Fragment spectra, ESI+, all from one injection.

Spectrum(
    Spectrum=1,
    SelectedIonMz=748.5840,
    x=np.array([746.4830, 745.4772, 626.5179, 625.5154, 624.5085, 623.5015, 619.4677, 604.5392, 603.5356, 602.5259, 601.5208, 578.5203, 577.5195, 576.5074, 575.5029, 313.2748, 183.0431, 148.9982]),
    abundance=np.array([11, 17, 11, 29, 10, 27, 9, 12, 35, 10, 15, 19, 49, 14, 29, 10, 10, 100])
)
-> Best ion formula, uncertain: C41H83NO8P+. This ion alone may not settle the call. tR 10.6 min.

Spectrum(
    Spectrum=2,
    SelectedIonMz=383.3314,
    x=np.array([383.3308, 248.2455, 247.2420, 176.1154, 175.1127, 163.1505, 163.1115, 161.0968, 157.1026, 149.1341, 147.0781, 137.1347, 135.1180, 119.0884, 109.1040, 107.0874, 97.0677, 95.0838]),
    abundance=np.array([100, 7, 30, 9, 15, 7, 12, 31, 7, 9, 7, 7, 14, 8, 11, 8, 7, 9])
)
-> By mass alone: 157.1026 C12H13+, 149.1341 C11H17+, 135.1180 C10H15+. tR 10.6 min.

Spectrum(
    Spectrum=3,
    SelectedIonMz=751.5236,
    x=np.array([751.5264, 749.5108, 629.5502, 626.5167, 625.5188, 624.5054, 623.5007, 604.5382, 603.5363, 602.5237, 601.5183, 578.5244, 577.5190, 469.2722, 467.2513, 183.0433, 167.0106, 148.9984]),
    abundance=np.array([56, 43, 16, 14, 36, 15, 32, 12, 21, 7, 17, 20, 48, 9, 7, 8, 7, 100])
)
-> Peaks explained: 577.5190 C35H70NaO4+, 148.9984 C2H7NaO4P+. Ion C41H77NaO8P+, likely [M+Na]+ of C41H77O8P; structure open. Class: Glycerophospholipids. tR 10.6 min.
Possible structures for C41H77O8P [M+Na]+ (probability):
CCCCCCCCC=CCCCCCCCC(=O)OCC(COP(=O)(O)OCC)OC(=O)CCCCCCCC=CCCCCCCCC, p=0.30
CCCCCCCCC=CCCCCCCCC(=O)OCC(COP(=O)(OC)OC)OC(=O)CCCCCCCC=CCCCCCCCC, p=0.07
something else, p=0.63

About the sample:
Source given for the study: food metagenome
Acquired on: maXis
Material: food
Extract: ethanol-water
Method: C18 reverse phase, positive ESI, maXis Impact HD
Study: GFOP - Food - Plate1-26;28
MassIVE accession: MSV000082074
